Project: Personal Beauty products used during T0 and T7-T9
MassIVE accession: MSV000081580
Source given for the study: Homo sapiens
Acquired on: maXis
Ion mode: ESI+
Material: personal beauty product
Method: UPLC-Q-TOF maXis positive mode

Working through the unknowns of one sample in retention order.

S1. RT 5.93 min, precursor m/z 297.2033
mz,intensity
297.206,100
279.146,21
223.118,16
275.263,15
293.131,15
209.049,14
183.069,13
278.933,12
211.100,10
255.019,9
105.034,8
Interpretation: Composition C15H30NaO4+; not identified further. Another ion of the same compound would help confirm this.

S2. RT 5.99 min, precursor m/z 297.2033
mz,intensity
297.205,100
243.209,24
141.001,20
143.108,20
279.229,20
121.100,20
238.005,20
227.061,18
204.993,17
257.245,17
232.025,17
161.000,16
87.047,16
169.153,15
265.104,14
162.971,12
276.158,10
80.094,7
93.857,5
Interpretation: Composition C15H30NaO4+; not identified further. Another ion of the same compound would help confirm this. Some main peaks are unassigned, so the spectrum may be mixed.

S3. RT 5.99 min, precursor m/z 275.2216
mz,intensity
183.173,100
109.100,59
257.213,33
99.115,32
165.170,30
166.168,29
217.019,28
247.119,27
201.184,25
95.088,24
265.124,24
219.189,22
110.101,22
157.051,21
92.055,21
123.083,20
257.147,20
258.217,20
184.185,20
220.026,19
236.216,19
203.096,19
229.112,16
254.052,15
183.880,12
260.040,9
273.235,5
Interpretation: Lipid MG 12:0 (C15H30O4, [M+H]+); chains and positions are not fixed. Some main peaks are unassigned, so the spectrum may be mixed.

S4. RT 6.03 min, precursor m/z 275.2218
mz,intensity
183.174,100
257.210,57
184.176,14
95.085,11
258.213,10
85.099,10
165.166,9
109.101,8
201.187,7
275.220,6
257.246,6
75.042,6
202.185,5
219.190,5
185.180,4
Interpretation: Tentatively the lipid MG 12:0 (C15H30O4, [M+H]+). This scan alone may not settle the call. Estimated probability 0.52.
Fragment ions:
- m/z 275.220 precursor
- m/z 257.210 C15H29O3+
- m/z 183.174 C12H23O+
- m/z 109.101 C8H13+
- m/z 95.085 C7H11+

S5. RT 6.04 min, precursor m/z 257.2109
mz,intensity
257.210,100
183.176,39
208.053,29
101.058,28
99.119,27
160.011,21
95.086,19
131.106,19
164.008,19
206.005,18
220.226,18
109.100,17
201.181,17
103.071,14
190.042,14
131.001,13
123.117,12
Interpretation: Ion formula probably C15H29O3+.

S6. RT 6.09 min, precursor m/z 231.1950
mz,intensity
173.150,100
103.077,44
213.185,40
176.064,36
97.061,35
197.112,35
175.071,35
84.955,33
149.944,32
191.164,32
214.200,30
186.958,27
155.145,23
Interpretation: Composition C13H27O3+; not identified further. This scan alone may not settle the call. Some main peaks are unassigned, so the spectrum may be mixed.

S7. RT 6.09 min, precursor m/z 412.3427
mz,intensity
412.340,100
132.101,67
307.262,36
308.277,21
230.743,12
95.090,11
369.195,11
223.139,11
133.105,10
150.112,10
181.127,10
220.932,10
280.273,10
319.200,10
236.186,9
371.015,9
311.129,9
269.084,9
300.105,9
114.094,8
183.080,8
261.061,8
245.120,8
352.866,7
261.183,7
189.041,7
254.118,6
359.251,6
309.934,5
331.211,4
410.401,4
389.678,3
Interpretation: Ion formula probably C24H46NO4+.

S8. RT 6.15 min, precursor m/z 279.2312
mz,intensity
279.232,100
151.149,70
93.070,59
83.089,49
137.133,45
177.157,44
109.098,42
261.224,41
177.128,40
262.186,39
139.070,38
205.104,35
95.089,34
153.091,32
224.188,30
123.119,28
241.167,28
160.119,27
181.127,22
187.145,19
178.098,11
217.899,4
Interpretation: Likely formula C18H30O2 ([M+H]+, ion C18H31O2+).

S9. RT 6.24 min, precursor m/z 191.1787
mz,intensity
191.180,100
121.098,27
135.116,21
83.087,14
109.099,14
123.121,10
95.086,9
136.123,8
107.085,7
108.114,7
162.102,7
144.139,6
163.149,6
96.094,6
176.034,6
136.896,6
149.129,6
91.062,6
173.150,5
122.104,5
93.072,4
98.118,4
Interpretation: Ion formula probably C14H23+.

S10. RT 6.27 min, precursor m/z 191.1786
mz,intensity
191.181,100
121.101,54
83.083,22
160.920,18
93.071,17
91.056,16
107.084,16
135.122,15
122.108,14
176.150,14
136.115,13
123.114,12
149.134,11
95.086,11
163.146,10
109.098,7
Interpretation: Ion formula probably C14H23+.

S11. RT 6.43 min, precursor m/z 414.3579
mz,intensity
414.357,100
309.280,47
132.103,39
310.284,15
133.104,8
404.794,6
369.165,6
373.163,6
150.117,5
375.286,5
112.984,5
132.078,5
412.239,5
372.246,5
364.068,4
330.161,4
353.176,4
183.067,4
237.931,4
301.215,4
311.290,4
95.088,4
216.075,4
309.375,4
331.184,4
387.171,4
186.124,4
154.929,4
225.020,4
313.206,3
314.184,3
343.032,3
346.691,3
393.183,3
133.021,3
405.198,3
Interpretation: Ion formula probably C24H48NO4+. Estimated probability 0.84.
Fragment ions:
- m/z 414.357 precursor
- m/z 309.280 C20H37O2+
- m/z 132.103 C6H14NO2+

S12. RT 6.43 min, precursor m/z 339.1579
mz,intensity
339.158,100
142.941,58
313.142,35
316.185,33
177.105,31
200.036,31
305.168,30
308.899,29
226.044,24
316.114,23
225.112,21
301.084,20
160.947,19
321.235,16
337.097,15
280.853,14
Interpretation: Losses from the precursor: H2S to 305.168, C6H10O5 to 177.105.

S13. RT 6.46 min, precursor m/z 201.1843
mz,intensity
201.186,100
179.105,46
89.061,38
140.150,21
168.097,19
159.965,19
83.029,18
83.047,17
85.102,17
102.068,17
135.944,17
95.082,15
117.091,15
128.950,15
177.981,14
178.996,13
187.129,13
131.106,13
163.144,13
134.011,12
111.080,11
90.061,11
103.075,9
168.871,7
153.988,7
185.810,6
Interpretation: Composition C12H25O2+; not identified further. This scan alone may not settle the call. Some main peaks are unassigned, so the spectrum may be mixed.

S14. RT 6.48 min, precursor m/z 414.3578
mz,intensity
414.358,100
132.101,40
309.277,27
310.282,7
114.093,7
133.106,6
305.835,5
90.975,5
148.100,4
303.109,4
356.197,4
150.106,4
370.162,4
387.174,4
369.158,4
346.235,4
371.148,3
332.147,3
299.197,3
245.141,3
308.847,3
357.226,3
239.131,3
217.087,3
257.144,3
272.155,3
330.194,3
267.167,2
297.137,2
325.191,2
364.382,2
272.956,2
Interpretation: Ion formula probably C24H48NO4+. Estimated probability 0.90.
Fragment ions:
- m/z 414.358 precursor
- m/z 309.277 C20H37O2+
- m/z 132.101 C6H14NO2+

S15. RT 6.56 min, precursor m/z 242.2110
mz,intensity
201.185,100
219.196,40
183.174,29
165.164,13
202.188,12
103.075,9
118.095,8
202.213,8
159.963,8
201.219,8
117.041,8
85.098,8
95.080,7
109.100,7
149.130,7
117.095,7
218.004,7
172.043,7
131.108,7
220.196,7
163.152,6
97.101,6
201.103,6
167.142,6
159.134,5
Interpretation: Ion formula probably C14H28NO2+. Estimated probability 0.85.
Fragment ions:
- m/z 201.185 C12H25O2+
- m/z 183.174 C12H23O+
- m/z 167.142 C11H19O+
- m/z 165.164 C12H21+
- m/z 109.100 C8H13+
- m/z 103.075 C5H11O2+
- m/z 97.101 C7H13+

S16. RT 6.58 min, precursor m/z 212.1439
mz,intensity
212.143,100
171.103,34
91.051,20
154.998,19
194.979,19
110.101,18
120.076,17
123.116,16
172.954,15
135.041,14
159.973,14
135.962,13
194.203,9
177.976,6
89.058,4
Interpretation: Ion formula probably C15H18N+.
